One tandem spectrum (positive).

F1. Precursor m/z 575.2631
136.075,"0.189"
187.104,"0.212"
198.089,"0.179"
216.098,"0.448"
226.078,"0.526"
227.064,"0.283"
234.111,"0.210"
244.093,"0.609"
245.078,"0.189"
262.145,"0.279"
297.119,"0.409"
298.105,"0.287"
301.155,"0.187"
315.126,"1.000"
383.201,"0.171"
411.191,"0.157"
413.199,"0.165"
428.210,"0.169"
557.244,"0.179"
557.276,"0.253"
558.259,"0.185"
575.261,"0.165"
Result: Unknown. Observed at 1.0 min.

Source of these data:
Sample origin: Mus musculus
Instrument: maXis
Preparation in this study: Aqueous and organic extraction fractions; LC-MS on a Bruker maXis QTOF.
Extract: aqueous
Title: Mouse dataset
